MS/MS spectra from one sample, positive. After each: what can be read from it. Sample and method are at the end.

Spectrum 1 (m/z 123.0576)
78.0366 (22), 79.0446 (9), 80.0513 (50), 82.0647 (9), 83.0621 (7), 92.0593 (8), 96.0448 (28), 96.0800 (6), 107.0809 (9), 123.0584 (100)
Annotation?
Mass differences fit HNCO to 80.0513, CH3NO to 78.0366. Fragments with one fitting formula: 83.0621 C4H7N2+. Elutes at 3.5 min.

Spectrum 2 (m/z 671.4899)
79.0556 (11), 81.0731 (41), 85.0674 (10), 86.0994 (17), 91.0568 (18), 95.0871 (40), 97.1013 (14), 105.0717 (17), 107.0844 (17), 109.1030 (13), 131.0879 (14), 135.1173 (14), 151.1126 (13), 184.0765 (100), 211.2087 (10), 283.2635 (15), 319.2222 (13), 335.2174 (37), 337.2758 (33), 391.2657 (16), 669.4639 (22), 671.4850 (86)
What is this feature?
Fragments with one fitting formula: 135.1173 C10H15+, 97.1013 C7H13+, 95.0871 C7H11+, 79.0556 C6H7+. Elutes at 3.9 min.

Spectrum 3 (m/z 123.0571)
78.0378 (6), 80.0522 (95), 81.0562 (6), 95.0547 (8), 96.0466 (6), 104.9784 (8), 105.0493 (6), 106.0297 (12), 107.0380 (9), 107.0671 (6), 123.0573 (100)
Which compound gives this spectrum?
Mass differences fit NH3 to 106.0297, HNCO to 80.0522. Elutes at 3.6 min.

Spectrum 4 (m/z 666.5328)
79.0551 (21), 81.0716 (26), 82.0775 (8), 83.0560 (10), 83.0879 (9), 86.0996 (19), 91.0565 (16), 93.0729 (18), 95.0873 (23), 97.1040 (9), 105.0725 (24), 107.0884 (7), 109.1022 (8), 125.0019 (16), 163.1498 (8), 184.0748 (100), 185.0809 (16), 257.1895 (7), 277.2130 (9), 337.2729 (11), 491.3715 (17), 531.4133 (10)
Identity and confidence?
Fragments with one fitting formula: 163.1498 C12H19+, 109.1022 C8H13+, 95.0873 C7H11+, 81.0716 C6H9+, 79.0551 C6H7+. Elutes at 3.8 min.

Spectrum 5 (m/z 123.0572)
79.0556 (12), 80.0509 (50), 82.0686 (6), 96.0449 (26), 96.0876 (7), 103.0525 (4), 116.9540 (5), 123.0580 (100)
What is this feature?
Mass differences fit HNCO to 80.0509. Fragments with one fitting formula: 80.0509 C5H6N+, 79.0556 C6H7+. Elutes at 3.4 min.

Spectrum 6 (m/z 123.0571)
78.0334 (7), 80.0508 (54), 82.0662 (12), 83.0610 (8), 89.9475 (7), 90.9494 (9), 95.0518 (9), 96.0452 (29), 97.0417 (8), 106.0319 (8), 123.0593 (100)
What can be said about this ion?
Mass differences fit HCN to 96.0452, HNCO to 80.0508. Fragments with one fitting formula: 83.0610 C4H7N2+, 80.0508 C5H6N+. Elutes at 3.5 min.

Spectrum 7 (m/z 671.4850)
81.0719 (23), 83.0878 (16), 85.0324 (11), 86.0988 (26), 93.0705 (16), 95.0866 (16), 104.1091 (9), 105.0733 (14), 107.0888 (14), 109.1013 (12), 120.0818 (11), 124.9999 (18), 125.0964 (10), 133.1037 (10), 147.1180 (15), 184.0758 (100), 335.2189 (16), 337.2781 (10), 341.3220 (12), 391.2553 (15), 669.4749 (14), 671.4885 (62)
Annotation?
Fragments with one fitting formula: 95.0866 C7H11+, 93.0705 C7H9+. Elutes at 3.8 min.

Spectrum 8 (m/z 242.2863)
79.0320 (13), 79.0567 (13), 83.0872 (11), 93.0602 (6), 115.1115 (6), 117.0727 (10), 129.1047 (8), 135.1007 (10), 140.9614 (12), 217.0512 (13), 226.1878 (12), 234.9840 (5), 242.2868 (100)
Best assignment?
Ion formula probably C16H36N+. A better scan would help confirm this. Elutes at 3.2 min.

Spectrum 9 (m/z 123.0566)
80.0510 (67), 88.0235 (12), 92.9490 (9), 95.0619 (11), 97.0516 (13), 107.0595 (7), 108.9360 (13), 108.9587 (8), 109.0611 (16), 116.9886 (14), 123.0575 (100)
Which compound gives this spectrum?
Mass differences fit CO to 95.0619, HNCO to 80.0510. Fragments with one fitting formula: 95.0619 C5H7N2+, 80.0510 C5H6N+. Formula candidates: C6H7N2O+, score 0.26. Elutes at 3.7 min.

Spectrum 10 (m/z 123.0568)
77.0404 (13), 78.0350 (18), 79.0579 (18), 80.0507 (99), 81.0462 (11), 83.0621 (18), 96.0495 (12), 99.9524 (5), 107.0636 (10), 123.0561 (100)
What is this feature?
Mass differences fit C2H2O to 81.0462, HNCO to 80.0507, CH3NO to 78.0350. Fragments with one fitting formula: 83.0621 C4H7N2+, 81.0462 C4H5N2+, 80.0507 C5H6N+. Elutes at 3.8 min.

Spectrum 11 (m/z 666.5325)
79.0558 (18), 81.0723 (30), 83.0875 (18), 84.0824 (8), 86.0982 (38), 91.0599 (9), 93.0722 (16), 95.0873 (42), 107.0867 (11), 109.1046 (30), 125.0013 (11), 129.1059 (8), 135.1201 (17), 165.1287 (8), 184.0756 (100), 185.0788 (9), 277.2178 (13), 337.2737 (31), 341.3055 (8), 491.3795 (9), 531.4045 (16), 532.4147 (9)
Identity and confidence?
Fragments with one fitting formula: 107.0867 C8H11+, 95.0873 C7H11+, 86.0982 C5H12N+, 84.0824 C5H10N+, 79.0558 C6H7+. Elutes at 3.8 min.

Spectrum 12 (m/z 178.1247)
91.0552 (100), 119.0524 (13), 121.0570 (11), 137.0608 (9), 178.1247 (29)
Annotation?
Ion formula probably C11H16NO+. A better scan would help confirm this. Elutes at 3.6 min.
Annotated peaks: 91.0552 C7H7+ | 178.1247 C11H16NO+ precursor
Candidates for C11H16NO [M]+, with the chance of each: 0.31 (2-formylphenyl)methyl-trimethylazanium, C[N+](C)(C)Cc1ccccc1C=O | 0.20 (4-formylphenyl)methyl-trimethylazanium, C[N+](C)(C)Cc1ccc(C=O)cc1 | 0.04 trimethyl-(2-oxo-1-phenylethyl)azanium, C[N+](C)(C)C(C=O)c1ccccc1 | 0.04 trimethyl(phenacyl)azanium, C[N+](C)(C)CC(=O)c1ccccc1 | 0.41 none of these

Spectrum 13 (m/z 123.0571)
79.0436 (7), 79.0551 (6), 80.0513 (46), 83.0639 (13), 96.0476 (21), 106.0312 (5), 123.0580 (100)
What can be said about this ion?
Mass differences fit NH3 to 106.0312, HNCO to 80.0513. Fragments with one fitting formula: 79.0551 C6H7+. Elutes at 3.8 min.

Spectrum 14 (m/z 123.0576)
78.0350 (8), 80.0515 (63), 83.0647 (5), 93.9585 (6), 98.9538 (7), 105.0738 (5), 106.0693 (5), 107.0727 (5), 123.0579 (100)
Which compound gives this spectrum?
Mass differences fit HNCO to 80.0515, CH3NO to 78.0350. Elutes at 3.5 min.

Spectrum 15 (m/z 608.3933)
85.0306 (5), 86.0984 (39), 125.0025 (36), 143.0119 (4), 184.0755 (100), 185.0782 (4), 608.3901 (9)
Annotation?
Tentatively the lipid PC 22:1;O (C30H58NO9P, [M+H]+). Elutes at 3.4 min.
Annotated peaks: 184.0755 C12H10NO+ | 608.3901 C30H59NO9P+ precursor

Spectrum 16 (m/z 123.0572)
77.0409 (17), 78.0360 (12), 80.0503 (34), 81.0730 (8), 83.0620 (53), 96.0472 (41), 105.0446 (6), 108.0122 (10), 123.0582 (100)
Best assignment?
Mass differences fit HCN to 96.0472, HNCO to 80.0503, CH3NO to 78.0360. Fragments with one fitting formula: 83.0620 C4H7N2+, 80.0503 C5H6N+. Elutes at 3.4 min.

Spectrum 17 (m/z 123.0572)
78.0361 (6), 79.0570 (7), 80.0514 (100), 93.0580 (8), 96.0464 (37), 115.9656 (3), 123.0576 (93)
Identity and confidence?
Mass differences fit HCN to 96.0464, HNCO to 80.0514. Elutes at 3.6 min.

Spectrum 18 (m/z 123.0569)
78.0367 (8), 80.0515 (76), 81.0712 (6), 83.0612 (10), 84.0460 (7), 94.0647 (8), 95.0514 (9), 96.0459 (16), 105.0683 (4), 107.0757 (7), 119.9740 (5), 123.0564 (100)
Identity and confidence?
Mass differences fit HCN to 96.0459, HNCO to 80.0515. Fragments with one fitting formula: 96.0459 C5H6NO+, 83.0612 C4H7N2+. Elutes at 3.7 min.

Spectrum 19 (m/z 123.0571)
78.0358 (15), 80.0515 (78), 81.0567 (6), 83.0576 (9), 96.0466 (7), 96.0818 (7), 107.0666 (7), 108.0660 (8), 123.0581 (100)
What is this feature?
Mass differences fit HNCO to 80.0515, CH3NO to 78.0358. Elutes at 3.9 min.

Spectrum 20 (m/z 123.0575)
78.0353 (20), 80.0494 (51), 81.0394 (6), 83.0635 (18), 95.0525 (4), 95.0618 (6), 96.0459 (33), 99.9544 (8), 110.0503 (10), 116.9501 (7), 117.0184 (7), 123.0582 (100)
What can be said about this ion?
Mass differences fit HCN to 96.0459, CO to 95.0618, CH3NO to 78.0353. Fragments with one fitting formula: 96.0459 C5H6NO+, 95.0618 C5H7N2+. Elutes at 3.8 min.

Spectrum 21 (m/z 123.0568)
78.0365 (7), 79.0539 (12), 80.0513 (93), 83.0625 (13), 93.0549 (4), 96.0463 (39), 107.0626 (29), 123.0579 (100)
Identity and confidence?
Mass differences fit HCN to 96.0463, HNCO to 80.0513. Elutes at 3.4 min.

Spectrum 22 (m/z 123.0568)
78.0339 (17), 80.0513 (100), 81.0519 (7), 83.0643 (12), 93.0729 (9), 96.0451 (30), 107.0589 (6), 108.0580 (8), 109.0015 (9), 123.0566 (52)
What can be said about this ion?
Mass differences fit HCN to 96.0451, HNCO to 80.0513. Elutes at 3.8 min.

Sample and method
The study covers: Mus musculus, Trypanosoma cruzi
Acquired on: maXis
Study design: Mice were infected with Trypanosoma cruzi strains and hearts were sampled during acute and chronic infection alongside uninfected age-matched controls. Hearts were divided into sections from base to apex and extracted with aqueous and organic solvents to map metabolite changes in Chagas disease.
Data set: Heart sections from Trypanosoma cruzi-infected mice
